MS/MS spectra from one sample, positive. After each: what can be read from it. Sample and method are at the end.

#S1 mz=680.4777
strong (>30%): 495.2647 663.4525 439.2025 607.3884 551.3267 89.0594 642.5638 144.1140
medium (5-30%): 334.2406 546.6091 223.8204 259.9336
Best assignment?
Ion C42H67NO4P+, likely [M+NH4]+ of C42H63O4P; structure open. Retention 502 s. Collision energy 35.

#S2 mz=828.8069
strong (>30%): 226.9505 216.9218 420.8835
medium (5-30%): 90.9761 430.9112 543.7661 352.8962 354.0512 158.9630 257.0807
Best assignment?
Probably not a sample metabolite as such: salt cluster ion, C11H11O22ClNa13+. (p = 0.82). Retention 534 s. Collision energy 35.

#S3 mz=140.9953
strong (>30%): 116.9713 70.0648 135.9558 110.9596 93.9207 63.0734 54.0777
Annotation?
Reads as inorganic or metal-containing ion. This scan alone may not settle the call. (p = 0.78). Retention 506 s. Collision energy 35.

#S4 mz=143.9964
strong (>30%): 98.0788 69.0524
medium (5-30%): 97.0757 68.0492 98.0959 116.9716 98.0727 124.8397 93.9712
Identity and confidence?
Unknown. The spectrum may be mixed. Retention 555 s. Collision energy 35.

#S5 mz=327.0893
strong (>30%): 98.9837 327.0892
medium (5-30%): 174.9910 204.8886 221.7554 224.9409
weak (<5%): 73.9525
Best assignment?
Ion formula probably C12H21N2NaO3PS+. The spectrum may be mixed. Retention 570 s. Collision energy 35.

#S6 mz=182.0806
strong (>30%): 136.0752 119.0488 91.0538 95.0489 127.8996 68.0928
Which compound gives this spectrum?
Likely Tyrosine, NC(Cc1ccc(O)cc1)C(=O)O (C9H11NO3, [M+H]+). (p = 0.72) The spectrum may be mixed. Retention 554 s. Collision energy 35.
Structure candidates for C9H11NO3 [M+H]+, most likely first: Tyrosine, NC(Cc1ccc(O)cc1)C(=O)O (0.72) | other (0.28)
Assigned peaks: 91.0538 C7H7+ benzyl/tropylium | 95.0489 C6H7O+ (piece *c1ccc(O)cc1) | 119.0488 C8H7O+ (CH5NO2 lost) | 136.0752 C8H10NO+ tyrosine immonium

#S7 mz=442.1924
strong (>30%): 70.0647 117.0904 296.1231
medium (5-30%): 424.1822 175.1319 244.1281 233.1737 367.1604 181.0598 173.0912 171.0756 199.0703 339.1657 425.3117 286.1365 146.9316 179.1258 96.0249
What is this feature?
Reads as metal adduct ion. (p = 0.53). Retention 510 s. Collision energy 35.

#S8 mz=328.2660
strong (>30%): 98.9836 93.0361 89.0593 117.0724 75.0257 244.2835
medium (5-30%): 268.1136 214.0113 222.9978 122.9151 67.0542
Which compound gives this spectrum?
Unknown. The spectrum may be mixed. Retention 553 s. Collision energy 35.

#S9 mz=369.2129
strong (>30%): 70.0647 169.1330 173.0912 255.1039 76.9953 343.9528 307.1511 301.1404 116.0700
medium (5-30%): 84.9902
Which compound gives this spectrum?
[M+H]+ of C17H28N4O5; a weak lead is Pro-Val-Gly-Pro, CC(C)C(NC(=O)C1CCCN1)C(=O)NCC(=O)N1CCCC1C(=O)O or something close to it. (p = 0.57). Retention 512 s. Collision energy 35.
Structure candidates for C17H28N4O5 [M+H]+, most likely first: Pro-Val-Gly-Pro, CC(C)C(NC(=O)C1CCCN1)C(=O)NCC(=O)N1CCCC1C(=O)O (0.57) | other (0.43)
Assigned peaks: 70.0647 C4H8N+ | 116.0700 C5H10NO2+ | 169.1330 C9H17N2O+ | 173.0912 C7H13N2O3+ | 301.1404 C16H19N3O3+• | 307.1511 C15H21N3O4+•

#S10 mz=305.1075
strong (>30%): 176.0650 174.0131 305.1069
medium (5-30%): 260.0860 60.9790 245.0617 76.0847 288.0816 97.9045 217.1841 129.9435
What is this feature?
Tentative formulas, best first: C12H22N2O3PS+ (score 0.63, explains 52%). The first would be C12H21N2O3PS as [M+H]+. Mass differences fit CH3NO to 260.0860, C5H7NO3 to 176.0650. Retention 569 s. Collision energy 35.

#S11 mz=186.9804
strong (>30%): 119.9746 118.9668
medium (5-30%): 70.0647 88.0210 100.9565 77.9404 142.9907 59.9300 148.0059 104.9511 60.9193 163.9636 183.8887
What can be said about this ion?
Reads as inorganic or metal-containing ion. (p = 0.80) The spectrum may be mixed. Retention 556 s. Collision energy 35.

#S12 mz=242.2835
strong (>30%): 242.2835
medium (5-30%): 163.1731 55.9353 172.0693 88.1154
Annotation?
Ion formula probably C16H36N+. Some main peaks are unassigned, so the spectrum may be mixed. Retention 557 s. Collision energy 35.

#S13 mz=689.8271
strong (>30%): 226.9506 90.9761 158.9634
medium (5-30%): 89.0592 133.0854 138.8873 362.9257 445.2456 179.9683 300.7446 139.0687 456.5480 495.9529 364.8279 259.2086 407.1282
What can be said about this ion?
Reads as inorganic or metal-containing ion. (p = 0.80) The spectrum may be mixed. Retention 537 s. Collision energy 35.

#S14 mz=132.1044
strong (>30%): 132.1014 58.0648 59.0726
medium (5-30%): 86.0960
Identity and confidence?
Ion C6H14NO2+, likely [M+H]+ of C6H13NO2; structure open. (p = 0.80). Retention 494 s. Collision energy 35.
Assigned peaks: 58.0648 C3H8N+ (C3H6O2 lost) | 86.0960 C5H12N+ (CH2O2 lost) | 132.1014 precursor

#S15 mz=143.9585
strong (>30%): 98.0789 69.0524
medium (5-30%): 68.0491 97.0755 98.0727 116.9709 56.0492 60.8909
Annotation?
Unassigned. The spectrum may be mixed. Retention 561 s. Collision energy 35.

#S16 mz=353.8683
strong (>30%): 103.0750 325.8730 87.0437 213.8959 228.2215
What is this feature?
Ion formula probably C8H8BrCl2KNO3+. Retention 518 s. Collision energy 35.

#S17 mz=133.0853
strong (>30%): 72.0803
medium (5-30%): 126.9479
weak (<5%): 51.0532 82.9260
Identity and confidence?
Ion formula probably C6H13O3+. Some main peaks are unassigned, so the spectrum may be mixed. The spectrum may be mixed. Retention 556 s. Collision energy 35.

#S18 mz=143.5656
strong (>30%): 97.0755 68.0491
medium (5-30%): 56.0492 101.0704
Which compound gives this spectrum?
Not annotated. Retention 572 s. Collision energy 35.

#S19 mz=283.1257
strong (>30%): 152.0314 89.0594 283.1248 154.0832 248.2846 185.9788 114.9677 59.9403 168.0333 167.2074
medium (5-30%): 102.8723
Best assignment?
Composition C11H20N2NaO5+; not identified further. This scan alone may not settle the call. Retention 569 s. Collision energy 35.

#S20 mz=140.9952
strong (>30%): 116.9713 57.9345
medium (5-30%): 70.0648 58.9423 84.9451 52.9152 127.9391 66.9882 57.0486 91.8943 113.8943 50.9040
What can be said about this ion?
Reads as inorganic or metal-containing ion. (p = 0.65). Retention 557 s. Collision energy 35.

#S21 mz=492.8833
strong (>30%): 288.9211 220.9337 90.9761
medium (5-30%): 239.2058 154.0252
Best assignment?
Reads as inorganic or metal-containing ion. (p = 0.80). Retention 540 s. Collision energy 35.

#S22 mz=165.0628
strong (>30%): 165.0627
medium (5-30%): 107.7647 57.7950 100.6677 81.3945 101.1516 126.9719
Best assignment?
Composition C6H10N2NaO2+; not identified further. This ion alone may not settle the call. Retention 523 s. Collision energy 35.

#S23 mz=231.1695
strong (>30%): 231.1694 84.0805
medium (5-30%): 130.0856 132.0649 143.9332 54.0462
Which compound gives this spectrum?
[M+H]+ of C11H22N2O3; a weak lead is Lys-C5:0, CCCCC(=O)NC(CCCCN)C(=O)O or something close to it. The candidate was generated in silico. (p = 0.52). Retention 512 s. Collision energy 35.
Structure candidates for C11H22N2O3 [M+H]+, most likely first: Lys-C5:0, CCCCC(=O)NC(CCCCN)C(=O)O (in silico) (0.52) | other (0.48)
Assigned peaks: 84.0805 C5H10N+ | 130.0856 C6H12NO2+ | 132.0649 C5H10NO3+ (C6H13N lost) | 231.1694 precursor

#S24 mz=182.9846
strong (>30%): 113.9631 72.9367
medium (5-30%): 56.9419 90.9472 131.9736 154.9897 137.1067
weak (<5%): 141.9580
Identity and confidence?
Reads as inorganic or metal-containing ion. (p = 0.80). Retention 510 s. Collision energy 35.

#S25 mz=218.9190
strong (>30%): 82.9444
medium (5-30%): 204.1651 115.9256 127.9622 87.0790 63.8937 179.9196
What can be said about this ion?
Reads as inorganic or metal-containing ion. (p = 0.65). Retention 524 s. Collision energy 35.

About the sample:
Source: Homo sapiens
MS platform: Obitrap ID-X Tribrid
Clinical group: deceased body donor
Material: tibial bone
Decomposition stage: Skeletonised
Method: HILIC, positive ESI, metabolomics
Time: 219 days post-mortem
Project: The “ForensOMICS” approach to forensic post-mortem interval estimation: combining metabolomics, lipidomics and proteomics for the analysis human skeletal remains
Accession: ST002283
